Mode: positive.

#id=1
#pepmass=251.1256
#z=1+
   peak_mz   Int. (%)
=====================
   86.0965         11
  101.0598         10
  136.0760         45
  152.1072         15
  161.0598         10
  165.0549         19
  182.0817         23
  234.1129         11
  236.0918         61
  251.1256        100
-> Small ions: 101.0598 C5H9O2+, 86.0965 C5H12N+. Possible markers: 86.0965 (leucine or isoleucine immonium). RT 2.6 min.

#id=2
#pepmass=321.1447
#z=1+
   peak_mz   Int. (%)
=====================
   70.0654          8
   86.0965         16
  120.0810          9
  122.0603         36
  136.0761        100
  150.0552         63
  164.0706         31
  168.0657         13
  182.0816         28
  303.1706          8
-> Ion formula probably C16H21N2O5+. This spectrum alone may not be enough to confirm it. RT 2.6 min.
Peaks: 182.0816 C9H12NO3+; 168.0657 C8H10NO3+; 164.0706 C9H10NO2+; 150.0552 C8H8NO2+; 136.0761 C8H10NO+; 122.0603 C7H8NO+; 120.0810 C8H10N+; 86.0965 C5H12N+; 70.0654 C4H8N+

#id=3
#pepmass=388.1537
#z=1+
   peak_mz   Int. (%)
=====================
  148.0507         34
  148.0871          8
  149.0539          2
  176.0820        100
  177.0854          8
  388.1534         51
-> [M+H]+ of C19H22ClN5O2; best candidate, uncertain: 4'-hydroxytrazodone, O=c1n(CCCN2CCN(c3ccc(O)c(Cl)c3)CC2)nc2ccccn12. Class: Diazinanes. RT 2.6 min.
Peaks: 388.1534 C19H23ClN5O2+ precursor; 176.0820 C9H10N3O+; 148.0871 C8H10N3+; 148.0507 C7H6N3O+
Structure candidates for C19H22ClN5O2 [M+H]+, most likely first: 4'-hydroxytrazodone, O=c1n(CCCN2CCN(c3ccc(O)c(Cl)c3)CC2)nc2ccccn12, p=0.63; O=c1n(CCC[N+]2([O-])CCN(c3cccc(Cl)c3)CC2)nc2ccccn12, p=0.04; something else, p=0.33

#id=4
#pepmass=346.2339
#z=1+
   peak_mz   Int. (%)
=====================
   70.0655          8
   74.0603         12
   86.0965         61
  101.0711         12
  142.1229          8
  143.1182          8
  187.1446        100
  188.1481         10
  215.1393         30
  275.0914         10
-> [M+H]+ of C16H31N3O5; a weak lead is Thr-Leu-Ile, CCC(C)C(NC(=O)C(CC(C)C)NC(=O)C(N)C(C)O)C(=O)O or something close to it. Class: Polypeptides. RT 2.6 min.
Peaks: 215.1393 C10H19N2O3+; 187.1446 C9H19N2O2+; 143.1182 C7H15N2O+; 142.1229 C8H16NO+; 101.0711 C4H9N2O+; 86.0965 C5H12N+; 74.0603 C3H8NO+; 70.0655 C4H8N+
Structure candidates for C16H31N3O5 [M+H]+, most likely first: Thr-Ile-Ile, CCC(C)C(NC(=O)C(NC(=O)C(N)C(C)O)C(C)CC)C(=O)O, p=0.13; Thr-Ile-Leu, CCC(C)C(NC(=O)C(N)C(C)O)C(=O)NC(CC(C)C)C(=O)O, p=0.07; Thr-Leu-Ile, CCC(C)C(NC(=O)C(CC(C)C)NC(=O)C(N)C(C)O)C(=O)O, p=0.05; something else, p=0.75

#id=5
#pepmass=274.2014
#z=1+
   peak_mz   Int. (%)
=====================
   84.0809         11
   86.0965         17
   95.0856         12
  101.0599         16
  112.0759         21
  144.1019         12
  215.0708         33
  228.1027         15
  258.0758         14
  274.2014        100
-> Ion formula probably C14H28NO4+. This scan alone may not settle the call. RT 2.6 min.
Peaks: 274.2014 C14H28NO4+ precursor; 144.1019 C7H14NO2+; 112.0759 C6H10NO+; 101.0599 C5H9O2+; 95.0856 C7H11+; 86.0965 C5H12N+; 84.0809 C5H10N+

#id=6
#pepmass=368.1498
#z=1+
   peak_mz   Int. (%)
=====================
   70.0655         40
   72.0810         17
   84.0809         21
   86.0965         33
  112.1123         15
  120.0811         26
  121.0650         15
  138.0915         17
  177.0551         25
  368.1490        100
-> Small ions: 138.0915 C8H12NO+, 121.0650 C8H9O+, 120.0811 C8H10N+, 112.1123 C7H14N+, 86.0965 C5H12N+, 84.0809 C5H10N+, 72.0810 C4H10N+, 70.0655 C4H8N+. Possible markers: 120.0811 (phenylalanine immonium), 86.0965 (leucine or isoleucine immonium), 84.0809 (lysine or pipecolate immonium). Candidate ion formulas, none certain: C13H26N3O7S+ (score 0.14, explains 96%). RT 2.6 min.

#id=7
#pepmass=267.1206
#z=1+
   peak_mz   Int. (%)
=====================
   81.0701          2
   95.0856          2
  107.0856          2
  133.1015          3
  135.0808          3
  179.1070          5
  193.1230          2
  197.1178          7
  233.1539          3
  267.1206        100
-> Small ions: 107.0856 C8H11+, 95.0856 C7H11+, 81.0701 C6H9+. RT 2.6 min.

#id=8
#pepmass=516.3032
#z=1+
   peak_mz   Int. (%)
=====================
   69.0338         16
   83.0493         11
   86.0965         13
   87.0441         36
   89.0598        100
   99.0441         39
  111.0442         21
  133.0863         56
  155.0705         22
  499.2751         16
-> Ion formula probably C22H46NO12+. RT 2.6 min.
Peaks: 499.2751 C22H43O12+ loss of NH3; 155.0705 C8H11O3+; 133.0863 C6H13O3+; 111.0442 C6H7O2+; 99.0441 C5H7O2+; 89.0598 C4H9O2+; 87.0441 C4H7O2+; 83.0493 C5H7O+; 69.0338 C4H5O+
Structure candidates for C22H42O12 [M+NH4]+, most likely first: OCCOCCOCCOCCOC1COC2C(OCCOCCOCCOCCO)COC12, p=0.28; O=C(CCCCC(=O)OCCOCCOCCOCCO)OCCOCCOCCOCCO, p=0.06; OCCOCCOCCOCCOCCOC1COC2C(OCCOCCOCCO)COC12 (in silico), p=0.03; something else, p=0.63

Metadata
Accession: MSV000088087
